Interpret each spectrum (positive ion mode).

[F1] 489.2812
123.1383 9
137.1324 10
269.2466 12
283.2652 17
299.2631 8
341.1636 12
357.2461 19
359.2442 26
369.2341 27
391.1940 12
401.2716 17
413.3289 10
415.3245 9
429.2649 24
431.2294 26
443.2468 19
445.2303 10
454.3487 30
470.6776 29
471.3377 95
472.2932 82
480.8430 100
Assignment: Best ion formula, uncertain: C26H42NaO7+. Much of the strong signal is not assigned to this ion. Eluted at 0.1 min.

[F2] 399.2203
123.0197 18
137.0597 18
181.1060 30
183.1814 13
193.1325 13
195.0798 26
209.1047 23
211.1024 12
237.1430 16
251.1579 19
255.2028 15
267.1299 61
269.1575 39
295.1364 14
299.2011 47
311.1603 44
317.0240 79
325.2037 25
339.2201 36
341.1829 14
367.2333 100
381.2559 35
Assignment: Best ion formula, uncertain: C16H32N4NaO6+. Another ion of the same compound would help confirm this. Eluted at 2.8 min.

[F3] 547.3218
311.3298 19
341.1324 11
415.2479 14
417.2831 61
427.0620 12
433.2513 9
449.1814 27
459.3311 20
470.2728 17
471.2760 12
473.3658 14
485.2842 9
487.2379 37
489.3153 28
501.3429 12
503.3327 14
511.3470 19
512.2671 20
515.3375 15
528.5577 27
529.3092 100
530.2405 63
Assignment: Neutral losses: HCl to 511.3470, CO2 to 503.3327. Eluted at 3.7 min.

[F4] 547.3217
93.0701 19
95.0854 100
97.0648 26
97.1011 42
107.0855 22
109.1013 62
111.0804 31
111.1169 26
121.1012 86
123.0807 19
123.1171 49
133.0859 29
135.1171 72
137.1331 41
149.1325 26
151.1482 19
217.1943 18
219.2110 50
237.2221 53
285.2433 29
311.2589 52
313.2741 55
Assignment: Tentative formulas, best first: C26H47N2O10+ (score 0.59, explains 100%). If right, neutral C26H43NO10, [M+NH4]+. If C26H47N2O10+: fragments: 313.2741 C19H37O3+, 311.2589 C19H35O3+, 285.2433 C17H33O3+, 237.2221 C16H29O+, 219.2110 C16H27+, 151.1482 C11H19+, 149.1325 C11H17+, 137.1331 C10H17+, 135.1171 C10H15+, 133.0859 C6H13O3+, 123.1171 C9H15+, 123.0807 C8H11O+, 121.1012 C9H13+, 111.1169 C8H15+, 111.0804 C7H11O+, 109.1013 C8H13+, 107.0855 C8H11+, 97.1011 C7H13+, 97.0648 C6H9O+, 95.0854 C7H11+, 93.0701 C7H9+. Eluted at 13.9 min.

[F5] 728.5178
95.0853 3
146.9819 100 C2H5NaO4P+
211.2060 3
239.2370 2
413.2067 4
441.2379 4
523.4727 50 C33H63O4+
543.4959 3
544.4976 8
545.4541 44 C33H62NaO4+ loss of C5H14NO4P
668.4901 3
669.4445 11 C35H67NaO8P+ loss of C3H9N
728.5178 4 C38H76NNaO8P+ (precursor)
Assignment: Likely formula C38H76NO8P ([M+Na]+, ion C38H76NNaO8P+). Likely class: Glycerophospholipids. Estimated probability 0.90. Eluted at 18.5 min.

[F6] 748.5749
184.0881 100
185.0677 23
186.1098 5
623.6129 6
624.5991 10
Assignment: Tentative formulas, best first: C41H84NO6P2+ (score 0.29, explains 90%). Eluted at 19.8 min.

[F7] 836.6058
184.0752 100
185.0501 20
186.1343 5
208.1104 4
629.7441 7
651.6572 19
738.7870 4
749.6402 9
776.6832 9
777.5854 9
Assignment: A weak lead: PC 40:6, C48H84NO8P, [M+H]+. What was isolated is the M+2 isotope of that ion. Estimated probability 0.66. Eluted at 20.0 min.

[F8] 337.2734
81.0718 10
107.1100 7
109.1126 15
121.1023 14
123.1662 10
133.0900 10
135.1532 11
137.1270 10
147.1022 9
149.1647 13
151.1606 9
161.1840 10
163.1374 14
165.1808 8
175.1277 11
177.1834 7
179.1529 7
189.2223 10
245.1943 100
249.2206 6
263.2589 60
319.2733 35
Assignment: Best ion formula, uncertain: C21H37O3+. Much of the strong signal is not assigned to this ion. Eluted at 22.7 min.

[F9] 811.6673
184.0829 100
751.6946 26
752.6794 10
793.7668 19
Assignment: Best ion formula, uncertain: C47H92N2O6P+. A better scan would help confirm this. Eluted at 22.8 min.

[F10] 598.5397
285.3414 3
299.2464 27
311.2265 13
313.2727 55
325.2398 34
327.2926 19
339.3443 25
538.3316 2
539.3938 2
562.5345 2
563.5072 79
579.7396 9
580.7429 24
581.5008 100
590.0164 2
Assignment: Best ion formula, uncertain: C36H72NO5+. Eluted at 22.9 min.

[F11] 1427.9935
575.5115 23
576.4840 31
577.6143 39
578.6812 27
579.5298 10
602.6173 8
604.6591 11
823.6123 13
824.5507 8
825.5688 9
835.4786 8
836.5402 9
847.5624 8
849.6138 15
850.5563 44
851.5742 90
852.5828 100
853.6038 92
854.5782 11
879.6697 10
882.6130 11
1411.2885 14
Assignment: Best ion formula, uncertain: C79H145O17P2+. Much of the strong signal is not assigned to this ion. Eluted at 25.0 min.

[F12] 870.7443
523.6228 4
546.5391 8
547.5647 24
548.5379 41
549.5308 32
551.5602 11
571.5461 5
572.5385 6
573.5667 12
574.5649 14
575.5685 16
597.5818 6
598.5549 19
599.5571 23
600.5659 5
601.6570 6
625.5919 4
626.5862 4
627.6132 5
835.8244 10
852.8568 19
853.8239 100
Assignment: Best ion formula, uncertain: C55H98NO6+. What was isolated is the M+2 isotope of that ion. Eluted at 26.7 min.

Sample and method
Sample origin: Homo sapiens
MS platform: LTQ Orbitrap Velos
Study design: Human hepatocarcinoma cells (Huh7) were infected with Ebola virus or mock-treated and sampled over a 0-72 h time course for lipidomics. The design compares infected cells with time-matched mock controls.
Material: hepatocarcinoma cell line cells
Time: 48 h
Method: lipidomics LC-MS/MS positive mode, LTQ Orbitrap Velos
Treatment: Ebola virus infection
Extract: chloroform/methanol lipid phase (MPLEx)
Dataset: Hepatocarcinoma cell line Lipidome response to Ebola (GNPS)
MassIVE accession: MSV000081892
